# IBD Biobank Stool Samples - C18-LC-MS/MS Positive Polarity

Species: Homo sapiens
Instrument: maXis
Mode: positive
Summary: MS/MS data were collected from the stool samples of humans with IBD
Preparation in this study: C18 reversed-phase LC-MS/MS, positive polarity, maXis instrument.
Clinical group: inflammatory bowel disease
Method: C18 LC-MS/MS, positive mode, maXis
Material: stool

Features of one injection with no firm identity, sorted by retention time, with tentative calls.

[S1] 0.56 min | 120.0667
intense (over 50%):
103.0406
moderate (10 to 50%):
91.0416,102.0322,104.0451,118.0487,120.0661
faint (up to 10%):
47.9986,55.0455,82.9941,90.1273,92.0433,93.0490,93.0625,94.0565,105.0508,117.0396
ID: Losses from the precursor: NH3 to 103.0406.

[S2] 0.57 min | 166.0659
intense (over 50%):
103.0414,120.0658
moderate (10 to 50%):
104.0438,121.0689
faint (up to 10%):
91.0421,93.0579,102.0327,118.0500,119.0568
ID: No confident match or formula.

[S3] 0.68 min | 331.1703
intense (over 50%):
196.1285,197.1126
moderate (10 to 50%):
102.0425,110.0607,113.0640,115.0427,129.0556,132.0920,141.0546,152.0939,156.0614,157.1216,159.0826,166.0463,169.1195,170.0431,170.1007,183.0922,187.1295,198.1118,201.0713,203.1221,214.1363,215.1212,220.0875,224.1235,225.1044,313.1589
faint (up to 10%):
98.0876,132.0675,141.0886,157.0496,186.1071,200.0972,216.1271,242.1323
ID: Losses from the precursor: H2O to 313.1589. Small ions: 110.0607 C6H8NO+.

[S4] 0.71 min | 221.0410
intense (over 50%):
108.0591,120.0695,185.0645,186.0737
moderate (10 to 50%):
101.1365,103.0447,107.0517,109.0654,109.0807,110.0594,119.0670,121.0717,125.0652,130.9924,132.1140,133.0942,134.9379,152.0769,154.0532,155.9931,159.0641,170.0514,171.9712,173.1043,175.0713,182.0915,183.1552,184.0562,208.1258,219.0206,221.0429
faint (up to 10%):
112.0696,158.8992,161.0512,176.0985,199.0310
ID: Losses from the precursor: HCl to 185.0645.

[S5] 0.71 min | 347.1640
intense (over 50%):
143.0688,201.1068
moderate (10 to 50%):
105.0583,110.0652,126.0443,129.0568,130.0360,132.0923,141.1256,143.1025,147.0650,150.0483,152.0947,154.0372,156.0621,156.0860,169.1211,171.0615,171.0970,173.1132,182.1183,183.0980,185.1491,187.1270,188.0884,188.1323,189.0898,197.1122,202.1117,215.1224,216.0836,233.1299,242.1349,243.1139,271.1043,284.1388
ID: Losses from the precursor: C5H8O4 to 215.1224, C6H10O4 to 201.1068.

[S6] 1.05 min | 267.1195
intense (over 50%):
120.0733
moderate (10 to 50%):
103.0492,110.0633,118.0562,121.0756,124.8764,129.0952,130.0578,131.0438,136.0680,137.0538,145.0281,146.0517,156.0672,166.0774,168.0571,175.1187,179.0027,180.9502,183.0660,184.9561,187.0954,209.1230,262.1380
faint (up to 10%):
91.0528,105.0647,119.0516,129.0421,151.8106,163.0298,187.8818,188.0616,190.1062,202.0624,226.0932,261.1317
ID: Small ions: 105.0647 C3H9N2O2+, 103.0492 C3H7N2O2+.

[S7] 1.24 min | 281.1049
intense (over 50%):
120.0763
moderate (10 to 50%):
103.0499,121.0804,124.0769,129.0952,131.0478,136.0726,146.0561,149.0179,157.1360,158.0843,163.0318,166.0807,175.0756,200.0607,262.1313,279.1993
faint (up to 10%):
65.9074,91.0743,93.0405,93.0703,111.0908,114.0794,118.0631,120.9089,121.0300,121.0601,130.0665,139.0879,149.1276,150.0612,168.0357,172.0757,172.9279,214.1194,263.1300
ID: Small ions: 111.0908 C6H11N2+, 93.0703 C7H9+, 91.0743 C4H11O2+.

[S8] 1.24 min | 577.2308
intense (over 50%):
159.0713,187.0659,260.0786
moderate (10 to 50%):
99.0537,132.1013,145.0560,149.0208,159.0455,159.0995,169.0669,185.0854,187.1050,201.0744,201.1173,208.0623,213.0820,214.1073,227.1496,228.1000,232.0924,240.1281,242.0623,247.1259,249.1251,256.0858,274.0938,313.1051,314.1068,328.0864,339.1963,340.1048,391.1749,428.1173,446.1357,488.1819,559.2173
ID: Losses from the precursor: H2O to 559.2173. Candidate ion formulas, none certain: C27H37N4O8S+, score 0.10.

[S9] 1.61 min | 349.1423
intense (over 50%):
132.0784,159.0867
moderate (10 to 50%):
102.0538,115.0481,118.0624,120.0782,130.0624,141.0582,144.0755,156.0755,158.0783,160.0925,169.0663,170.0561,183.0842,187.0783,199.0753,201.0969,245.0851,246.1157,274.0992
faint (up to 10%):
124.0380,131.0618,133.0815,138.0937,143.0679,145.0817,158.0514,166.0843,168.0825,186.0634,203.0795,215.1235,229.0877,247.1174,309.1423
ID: Small ions: 144.0755 C5H10N3O2+, 102.0538 C4H8NO2+.

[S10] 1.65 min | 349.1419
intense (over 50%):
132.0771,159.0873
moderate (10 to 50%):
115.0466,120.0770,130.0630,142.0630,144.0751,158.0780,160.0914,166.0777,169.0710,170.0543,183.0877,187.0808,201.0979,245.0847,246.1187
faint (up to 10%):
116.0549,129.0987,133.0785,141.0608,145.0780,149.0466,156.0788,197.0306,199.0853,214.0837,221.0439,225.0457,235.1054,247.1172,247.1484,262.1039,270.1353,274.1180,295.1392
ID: Small ions: 144.0751 C5H10N3O2+.

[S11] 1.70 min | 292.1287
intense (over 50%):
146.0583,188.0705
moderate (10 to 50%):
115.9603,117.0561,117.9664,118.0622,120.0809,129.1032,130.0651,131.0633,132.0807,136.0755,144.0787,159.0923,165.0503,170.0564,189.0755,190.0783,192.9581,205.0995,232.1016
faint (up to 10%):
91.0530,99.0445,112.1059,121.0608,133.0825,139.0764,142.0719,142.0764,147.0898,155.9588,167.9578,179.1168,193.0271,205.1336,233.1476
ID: Likely formula C14H17N3O4 ([M+H]+, ion C14H18N3O4+). Class: Carboxylic acids and derivatives.
Chance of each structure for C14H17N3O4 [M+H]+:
- NC(CO)C(=O)NC(Cc1c[nH]c2ccccc12)C(=O)O (0.21)
- CC(NNC(Cc1c[nH]c2ccccc12)C(=O)O)C(=O)O (0.04)
- Trp-Ser, NC(Cc1c[nH]c2ccccc12)C(=O)NC(CO)C(=O)O (0.03)
- something else (0.72)

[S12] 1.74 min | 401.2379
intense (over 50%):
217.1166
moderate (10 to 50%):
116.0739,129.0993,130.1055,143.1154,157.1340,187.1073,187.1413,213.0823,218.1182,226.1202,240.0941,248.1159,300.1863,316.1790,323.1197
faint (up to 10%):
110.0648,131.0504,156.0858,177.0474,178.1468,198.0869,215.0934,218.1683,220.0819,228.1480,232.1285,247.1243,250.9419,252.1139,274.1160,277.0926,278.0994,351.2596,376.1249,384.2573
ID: Best ion formula, uncertain: C18H33N4O6+. A better scan would help confirm this.

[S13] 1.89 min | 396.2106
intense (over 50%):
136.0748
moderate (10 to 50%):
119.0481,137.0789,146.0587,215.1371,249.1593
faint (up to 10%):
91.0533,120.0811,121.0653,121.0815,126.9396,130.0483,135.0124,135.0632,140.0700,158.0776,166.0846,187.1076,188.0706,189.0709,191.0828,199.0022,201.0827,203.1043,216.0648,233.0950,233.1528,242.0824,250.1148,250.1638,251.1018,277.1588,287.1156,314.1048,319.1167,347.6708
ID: Best ion formula, uncertain: C19H30N3O6+.
Chance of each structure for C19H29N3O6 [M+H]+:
- Tyr-Leu-Thr, CC(C)CC(NC(=O)C(N)Cc1ccc(O)cc1)C(=O)NC(C(=O)O)C(C)O (0.21)
- Tyr-Thr-Ile, CCC(C)C(NC(=O)C(NC(=O)C(N)Cc1ccc(O)cc1)C(C)O)C(=O)O (0.06)
- Tyr-Ile-Thr, CCC(C)C(NC(=O)C(N)Cc1ccc(O)cc1)C(=O)NC(C(=O)O)C(C)O (0.06)
- something else (0.67)

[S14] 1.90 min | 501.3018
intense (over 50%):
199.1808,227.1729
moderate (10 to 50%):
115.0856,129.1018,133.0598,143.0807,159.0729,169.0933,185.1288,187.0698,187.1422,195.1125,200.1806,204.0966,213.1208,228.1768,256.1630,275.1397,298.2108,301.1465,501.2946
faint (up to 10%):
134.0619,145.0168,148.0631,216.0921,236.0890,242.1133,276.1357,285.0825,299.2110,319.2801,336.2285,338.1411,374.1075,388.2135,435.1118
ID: Small ions: 143.0807 C6H11N2O2+, 115.0856 C5H11N2O+.

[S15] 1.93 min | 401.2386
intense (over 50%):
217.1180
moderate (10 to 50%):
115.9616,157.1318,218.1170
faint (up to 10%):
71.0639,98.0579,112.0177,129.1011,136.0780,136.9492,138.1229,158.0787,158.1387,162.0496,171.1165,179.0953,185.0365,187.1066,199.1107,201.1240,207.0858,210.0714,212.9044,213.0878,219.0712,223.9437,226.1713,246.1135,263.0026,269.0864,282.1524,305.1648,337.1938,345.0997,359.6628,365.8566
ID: Best ion formula, uncertain: C18H33N4O6+.

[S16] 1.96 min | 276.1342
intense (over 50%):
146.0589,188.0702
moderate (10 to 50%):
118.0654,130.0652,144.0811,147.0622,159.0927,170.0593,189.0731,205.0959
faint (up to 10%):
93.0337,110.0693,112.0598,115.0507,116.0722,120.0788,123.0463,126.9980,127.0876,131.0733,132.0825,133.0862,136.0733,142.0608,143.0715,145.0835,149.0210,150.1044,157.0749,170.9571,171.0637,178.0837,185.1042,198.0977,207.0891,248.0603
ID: Fragment formulas: 188.0702 C11H10NO2+, 170.0593 C11H8NO+, 146.0589 C9H8NO+. Tentatively Alanyl-tryptophan, CC(N)C(=O)NC(Cc1c[nH]c2ccccc12)C(=O)O or a related isomer (C14H17N3O3, [M+H]+). Class: Carboxylic acids and derivatives.
Chance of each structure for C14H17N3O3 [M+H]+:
- Alanyl-tryptophan, CC(N)C(=O)NC(Cc1c[nH]c2ccccc12)C(=O)O (0.69)
- something else (0.31)
